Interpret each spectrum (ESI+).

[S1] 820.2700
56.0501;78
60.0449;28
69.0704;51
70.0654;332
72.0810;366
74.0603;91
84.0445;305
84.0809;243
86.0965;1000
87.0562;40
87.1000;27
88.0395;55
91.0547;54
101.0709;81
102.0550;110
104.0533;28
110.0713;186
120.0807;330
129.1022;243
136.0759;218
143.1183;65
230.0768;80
Small ions: 143.1183 C7H15N2O+, 136.0759 C8H10NO+, 120.0807 C8H10N+, 110.0713 C5H8N3+, 102.0550 C4H8NO2+, 101.0709 C4H9N2O+, 91.0547 C7H7+, 88.0395 C3H6NO2+, 86.0965 C5H12N+, 84.0809 C5H10N+, 84.0445 C4H6NO+, 74.0603 C3H8NO+, 72.0810 C4H10N+, 70.0654 C4H8N+, 69.0704 C5H9+, 56.0501 C3H6N+. No formula scored well. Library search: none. RT = 300 s

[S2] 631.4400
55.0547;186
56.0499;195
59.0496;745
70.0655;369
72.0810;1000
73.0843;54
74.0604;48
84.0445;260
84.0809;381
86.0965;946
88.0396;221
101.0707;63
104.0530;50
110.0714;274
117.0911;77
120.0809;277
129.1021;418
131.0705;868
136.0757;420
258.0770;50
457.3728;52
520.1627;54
Small ions: 136.0757 C8H10NO+, 131.0705 C6H11O3+, 120.0809 C8H10N+, 117.0911 C6H13O2+, 110.0714 C5H8N3+, 101.0707 C4H9N2O+, 88.0396 C3H6NO2+, 86.0965 C5H12N+, 84.0809 C5H10N+, 84.0445 C4H6NO+, 72.0810 C4H10N+, 70.0655 C4H8N+, 59.0496 C3H7O+, 56.0499 C3H6N+, 55.0547 C4H7+. No formula scored well. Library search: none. RT = 313 s

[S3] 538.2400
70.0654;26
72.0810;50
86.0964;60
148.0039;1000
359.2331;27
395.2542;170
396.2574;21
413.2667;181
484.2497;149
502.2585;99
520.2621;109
Small ions: 86.0964 C5H12N+, 72.0810 C4H10N+. No formula scored well. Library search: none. RT = 282 s

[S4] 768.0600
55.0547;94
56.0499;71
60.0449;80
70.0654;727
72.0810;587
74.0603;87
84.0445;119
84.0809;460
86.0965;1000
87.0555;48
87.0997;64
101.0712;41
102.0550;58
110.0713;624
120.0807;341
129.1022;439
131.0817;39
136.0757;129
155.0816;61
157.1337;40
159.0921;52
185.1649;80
Small ions: 159.0921 C10H11N2+, 155.0816 C7H11N2O2+, 136.0757 C8H10NO+, 120.0807 C8H10N+, 110.0713 C5H8N3+, 102.0550 C4H8NO2+, 86.0965 C5H12N+, 84.0809 C5H10N+, 84.0445 C4H6NO+, 74.0603 C3H8NO+, 72.0810 C4H10N+, 70.0654 C4H8N+, 60.0449 C2H6NO+, 56.0499 C3H6N+, 55.0547 C4H7+. No formula scored well. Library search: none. RT = 268 s

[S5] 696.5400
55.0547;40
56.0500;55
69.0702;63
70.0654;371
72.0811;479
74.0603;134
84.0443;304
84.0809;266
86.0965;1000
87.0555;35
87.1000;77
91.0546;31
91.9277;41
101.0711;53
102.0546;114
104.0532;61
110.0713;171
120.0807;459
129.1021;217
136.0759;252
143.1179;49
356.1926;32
Small ions: 136.0759 C8H10NO+, 120.0807 C8H10N+, 110.0713 C5H8N3+, 102.0546 C4H8NO2+, 101.0711 C4H9N2O+, 86.0965 C5H12N+, 84.0809 C5H10N+, 84.0443 C4H6NO+, 74.0603 C3H8NO+, 72.0811 C4H10N+, 70.0654 C4H8N+, 69.0702 C5H9+, 56.0500 C3H6N+. No formula scored well. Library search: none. RT = 309 s

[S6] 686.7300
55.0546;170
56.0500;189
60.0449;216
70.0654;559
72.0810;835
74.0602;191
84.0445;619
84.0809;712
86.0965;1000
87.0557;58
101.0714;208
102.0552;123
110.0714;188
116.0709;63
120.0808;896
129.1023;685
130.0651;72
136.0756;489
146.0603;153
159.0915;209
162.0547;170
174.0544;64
Small ions: 159.0915 C10H11N2+, 136.0756 C8H10NO+, 130.0651 C9H8N+, 120.0808 C8H10N+, 116.0709 C5H10NO2+, 110.0714 C5H8N3+, 102.0552 C4H8NO2+, 101.0714 C4H9N2O+, 87.0557 C3H7N2O+, 86.0965 C5H12N+, 84.0809 C5H10N+, 84.0445 C4H6NO+, 74.0602 C3H8NO+, 72.0810 C4H10N+, 70.0654 C4H8N+, 60.0449 C2H6NO+, 56.0500 C3H6N+, 55.0546 C4H7+. No formula scored well. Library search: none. RT = 239 s

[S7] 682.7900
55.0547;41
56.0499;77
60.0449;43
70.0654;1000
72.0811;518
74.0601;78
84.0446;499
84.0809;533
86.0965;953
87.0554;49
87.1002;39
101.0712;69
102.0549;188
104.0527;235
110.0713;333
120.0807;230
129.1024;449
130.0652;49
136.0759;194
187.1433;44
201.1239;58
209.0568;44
Small ions: 136.0759 C8H10NO+, 120.0807 C8H10N+, 110.0713 C5H8N3+, 102.0549 C4H8NO2+, 101.0712 C4H9N2O+, 86.0965 C5H12N+, 84.0809 C5H10N+, 84.0446 C4H6NO+, 74.0601 C3H8NO+, 72.0811 C4H10N+, 70.0654 C4H8N+, 56.0499 C3H6N+. No formula scored well. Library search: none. RT = 238 s

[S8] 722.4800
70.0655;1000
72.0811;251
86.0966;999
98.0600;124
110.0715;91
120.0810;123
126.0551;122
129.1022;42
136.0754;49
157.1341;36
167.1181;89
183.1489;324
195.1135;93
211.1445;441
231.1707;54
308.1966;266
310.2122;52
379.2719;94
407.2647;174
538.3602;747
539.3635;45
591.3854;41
Small ions: 167.1181 C9H15N2O+, 126.0551 C6H8NO2+, 120.0810 C8H10N+, 110.0715 C5H8N3+, 98.0600 C5H8NO+, 86.0966 C5H12N+, 72.0811 C4H10N+, 70.0655 C4H8N+. No formula scored well. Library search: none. RT = 221 s

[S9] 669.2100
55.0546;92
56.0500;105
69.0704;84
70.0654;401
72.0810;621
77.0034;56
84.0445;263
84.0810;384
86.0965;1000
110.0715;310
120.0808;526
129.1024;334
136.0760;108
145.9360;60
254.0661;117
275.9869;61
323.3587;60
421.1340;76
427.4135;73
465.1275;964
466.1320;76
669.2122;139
Small ions: 136.0760 C8H10NO+, 120.0808 C8H10N+, 110.0715 C5H8N3+, 86.0965 C5H12N+, 84.0810 C5H10N+, 84.0445 C4H6NO+, 72.0810 C4H10N+, 70.0654 C4H8N+, 69.0704 C5H9+, 56.0500 C3H6N+, 55.0546 C4H7+. No formula scored well. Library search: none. RT = 297 s

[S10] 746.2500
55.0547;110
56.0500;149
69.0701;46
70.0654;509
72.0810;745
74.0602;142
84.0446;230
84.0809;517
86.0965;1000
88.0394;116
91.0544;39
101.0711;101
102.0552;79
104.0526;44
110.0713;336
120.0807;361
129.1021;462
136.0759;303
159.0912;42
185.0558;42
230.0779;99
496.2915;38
Small ions: 136.0759 C8H10NO+, 120.0807 C8H10N+, 110.0713 C5H8N3+, 102.0552 C4H8NO2+, 101.0711 C4H9N2O+, 88.0394 C3H6NO2+, 86.0965 C5H12N+, 84.0809 C5H10N+, 84.0446 C4H6NO+, 74.0602 C3H8NO+, 72.0810 C4H10N+, 70.0654 C4H8N+, 56.0500 C3H6N+, 55.0547 C4H7+. No formula scored well. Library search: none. RT = 265 s

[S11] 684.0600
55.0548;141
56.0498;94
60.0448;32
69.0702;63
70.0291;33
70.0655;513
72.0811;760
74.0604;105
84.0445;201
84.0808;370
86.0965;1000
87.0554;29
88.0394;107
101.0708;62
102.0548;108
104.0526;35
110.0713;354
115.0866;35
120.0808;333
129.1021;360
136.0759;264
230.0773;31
Small ions: 136.0759 C8H10NO+, 120.0808 C8H10N+, 110.0713 C5H8N3+, 102.0548 C4H8NO2+, 101.0708 C4H9N2O+, 88.0394 C3H6NO2+, 86.0965 C5H12N+, 84.0808 C5H10N+, 84.0445 C4H6NO+, 74.0604 C3H8NO+, 72.0811 C4H10N+, 70.0655 C4H8N+, 69.0702 C5H9+, 56.0498 C3H6N+, 55.0548 C4H7+. No formula scored well. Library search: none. RT = 267 s

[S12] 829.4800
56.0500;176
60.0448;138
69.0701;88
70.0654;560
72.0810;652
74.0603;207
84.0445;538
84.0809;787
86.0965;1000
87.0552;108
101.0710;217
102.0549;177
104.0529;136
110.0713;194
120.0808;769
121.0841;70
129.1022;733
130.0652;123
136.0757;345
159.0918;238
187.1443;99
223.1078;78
Small ions: 159.0918 C10H11N2+, 136.0757 C8H10NO+, 130.0652 C9H8N+, 120.0808 C8H10N+, 110.0713 C5H8N3+, 102.0549 C4H8NO2+, 101.0710 C4H9N2O+, 87.0552 C3H7N2O+, 86.0965 C5H12N+, 84.0809 C5H10N+, 84.0445 C4H6NO+, 74.0603 C3H8NO+, 72.0810 C4H10N+, 70.0654 C4H8N+, 69.0701 C5H9+, 60.0448 C2H6NO+, 56.0500 C3H6N+. No formula scored well. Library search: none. RT = 240 s

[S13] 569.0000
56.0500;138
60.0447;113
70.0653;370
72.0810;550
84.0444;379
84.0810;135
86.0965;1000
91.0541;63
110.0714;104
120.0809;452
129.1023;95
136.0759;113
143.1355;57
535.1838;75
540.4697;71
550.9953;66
Small ions: 136.0759 C8H10NO+, 120.0809 C8H10N+, 110.0714 C5H8N3+, 91.0541 C7H7+, 86.0965 C5H12N+, 84.0810 C5H10N+, 84.0444 C4H6NO+, 72.0810 C4H10N+, 70.0653 C4H8N+, 60.0447 C2H6NO+, 56.0500 C3H6N+. Tentative formulas, best first: C16H13N2O21+ (score 0.27, explains 80%). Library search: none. RT = 310 s

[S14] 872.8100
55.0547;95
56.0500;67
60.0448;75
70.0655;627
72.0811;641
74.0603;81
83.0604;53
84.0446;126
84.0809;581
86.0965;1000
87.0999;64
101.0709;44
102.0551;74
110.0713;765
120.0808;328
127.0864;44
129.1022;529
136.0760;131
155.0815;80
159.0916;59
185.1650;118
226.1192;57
Small ions: 159.0916 C10H11N2+, 155.0815 C7H11N2O2+, 136.0760 C8H10NO+, 120.0808 C8H10N+, 110.0713 C5H8N3+, 102.0551 C4H8NO2+, 86.0965 C5H12N+, 84.0809 C5H10N+, 84.0446 C4H6NO+, 83.0604 C4H7N2+, 74.0603 C3H8NO+, 72.0811 C4H10N+, 70.0655 C4H8N+, 60.0448 C2H6NO+, 56.0500 C3H6N+, 55.0547 C4H7+. No formula scored well. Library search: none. RT = 271 s

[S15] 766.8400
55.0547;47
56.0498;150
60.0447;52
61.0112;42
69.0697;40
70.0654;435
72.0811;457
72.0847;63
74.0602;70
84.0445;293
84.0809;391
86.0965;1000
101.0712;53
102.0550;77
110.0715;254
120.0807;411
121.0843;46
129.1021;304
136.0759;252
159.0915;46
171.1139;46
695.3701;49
Small ions: 136.0759 C8H10NO+, 120.0807 C8H10N+, 110.0715 C5H8N3+, 102.0550 C4H8NO2+, 101.0712 C4H9N2O+, 86.0965 C5H12N+, 84.0809 C5H10N+, 84.0445 C4H6NO+, 74.0602 C3H8NO+, 72.0811 C4H10N+, 70.0654 C4H8N+, 60.0447 C2H6NO+, 56.0498 C3H6N+. No formula scored well. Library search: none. RT = 310 s

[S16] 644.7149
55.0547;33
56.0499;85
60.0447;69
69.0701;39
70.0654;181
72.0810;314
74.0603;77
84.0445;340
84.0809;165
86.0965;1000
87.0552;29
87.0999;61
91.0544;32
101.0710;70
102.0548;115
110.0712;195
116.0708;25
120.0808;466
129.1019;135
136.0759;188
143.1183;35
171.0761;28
Small ions: 136.0759 C8H10NO+, 120.0808 C8H10N+, 110.0712 C5H8N3+, 102.0548 C4H8NO2+, 101.0710 C4H9N2O+, 86.0965 C5H12N+, 84.0809 C5H10N+, 84.0445 C4H6NO+, 74.0603 C3H8NO+, 72.0810 C4H10N+, 70.0654 C4H8N+, 60.0447 C2H6NO+, 56.0499 C3H6N+. No formula scored well. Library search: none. RT = 303 s

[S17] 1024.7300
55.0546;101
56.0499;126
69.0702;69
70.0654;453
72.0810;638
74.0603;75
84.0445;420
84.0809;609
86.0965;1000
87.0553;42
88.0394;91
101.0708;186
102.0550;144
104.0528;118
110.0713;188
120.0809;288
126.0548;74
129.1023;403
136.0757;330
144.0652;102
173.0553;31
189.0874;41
Small ions: 144.0652 C6H10NO3+, 136.0757 C8H10NO+, 126.0548 C6H8NO2+, 120.0809 C8H10N+, 110.0713 C5H8N3+, 102.0550 C4H8NO2+, 101.0708 C4H9N2O+, 88.0394 C3H6NO2+, 86.0965 C5H12N+, 84.0809 C5H10N+, 84.0445 C4H6NO+, 74.0603 C3H8NO+, 72.0810 C4H10N+, 70.0654 C4H8N+, 69.0702 C5H9+, 56.0499 C3H6N+, 55.0546 C4H7+. No formula scored well. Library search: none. RT = 264 s

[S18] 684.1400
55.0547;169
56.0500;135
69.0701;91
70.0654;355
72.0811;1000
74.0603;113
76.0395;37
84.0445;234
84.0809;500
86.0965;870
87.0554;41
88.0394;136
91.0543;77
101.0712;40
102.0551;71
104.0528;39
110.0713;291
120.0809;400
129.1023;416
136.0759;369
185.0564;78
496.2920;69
Small ions: 136.0759 C8H10NO+, 120.0809 C8H10N+, 110.0713 C5H8N3+, 102.0551 C4H8NO2+, 91.0543 C7H7+, 88.0394 C3H6NO2+, 86.0965 C5H12N+, 84.0809 C5H10N+, 84.0445 C4H6NO+, 74.0603 C3H8NO+, 72.0811 C4H10N+, 70.0654 C4H8N+, 69.0701 C5H9+, 56.0500 C3H6N+, 55.0547 C4H7+. Tentative formulas, best first: C22H31N5O18P+ (score 0.11, explains 97%). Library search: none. RT = 281 s

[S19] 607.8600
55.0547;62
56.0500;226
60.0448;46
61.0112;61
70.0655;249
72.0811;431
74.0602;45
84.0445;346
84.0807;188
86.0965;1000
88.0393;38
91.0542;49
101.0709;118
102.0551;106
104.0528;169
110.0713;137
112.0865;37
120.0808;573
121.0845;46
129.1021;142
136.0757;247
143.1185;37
Small ions: 136.0757 C8H10NO+, 120.0808 C8H10N+, 110.0713 C5H8N3+, 102.0551 C4H8NO2+, 101.0709 C4H9N2O+, 86.0965 C5H12N+, 84.0807 C5H10N+, 84.0445 C4H6NO+, 72.0811 C4H10N+, 70.0655 C4H8N+, 56.0500 C3H6N+, 55.0547 C4H7+. No formula scored well. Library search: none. RT = 321 s

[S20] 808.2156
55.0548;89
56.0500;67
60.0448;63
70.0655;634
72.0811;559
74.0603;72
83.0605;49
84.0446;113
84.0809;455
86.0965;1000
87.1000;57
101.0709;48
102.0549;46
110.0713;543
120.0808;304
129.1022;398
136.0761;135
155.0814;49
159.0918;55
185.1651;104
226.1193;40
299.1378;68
Small ions: 159.0918 C10H11N2+, 136.0761 C8H10NO+, 120.0808 C8H10N+, 110.0713 C5H8N3+, 86.0965 C5H12N+, 84.0809 C5H10N+, 84.0446 C4H6NO+, 74.0603 C3H8NO+, 72.0811 C4H10N+, 70.0655 C4H8N+, 60.0448 C2H6NO+, 56.0500 C3H6N+, 55.0548 C4H7+. No formula scored well. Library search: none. RT = 273 s

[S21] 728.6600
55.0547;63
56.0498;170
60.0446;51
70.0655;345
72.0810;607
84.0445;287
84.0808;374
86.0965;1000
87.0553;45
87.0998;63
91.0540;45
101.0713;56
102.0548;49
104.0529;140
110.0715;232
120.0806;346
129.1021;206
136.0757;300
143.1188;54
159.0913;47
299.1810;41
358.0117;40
Small ions: 136.0757 C8H10NO+, 120.0806 C8H10N+, 110.0715 C5H8N3+, 101.0713 C4H9N2O+, 86.0965 C5H12N+, 84.0808 C5H10N+, 84.0445 C4H6NO+, 72.0810 C4H10N+, 70.0655 C4H8N+, 60.0446 C2H6NO+, 56.0498 C3H6N+, 55.0547 C4H7+. No formula scored well. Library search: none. RT = 299 s

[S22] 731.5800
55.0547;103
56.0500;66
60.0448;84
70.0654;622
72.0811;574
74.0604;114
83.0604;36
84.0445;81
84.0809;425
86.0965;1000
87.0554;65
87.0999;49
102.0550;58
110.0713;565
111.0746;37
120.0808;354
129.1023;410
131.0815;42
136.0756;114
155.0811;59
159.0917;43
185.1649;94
Small ions: 136.0756 C8H10NO+, 120.0808 C8H10N+, 110.0713 C5H8N3+, 102.0550 C4H8NO2+, 87.0554 C3H7N2O+, 86.0965 C5H12N+, 84.0809 C5H10N+, 84.0445 C4H6NO+, 74.0604 C3H8NO+, 72.0811 C4H10N+, 70.0654 C4H8N+, 60.0448 C2H6NO+, 56.0500 C3H6N+, 55.0547 C4H7+. No formula scored well. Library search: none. RT = 269 s

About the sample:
Species: Mus musculus
MS platform: Q Exactive
Extract: methanol-water (1:1)
Method: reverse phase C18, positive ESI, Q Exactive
Title: ABX 3D Mouse Plates 1-16
Tags: 3DMouse
Repository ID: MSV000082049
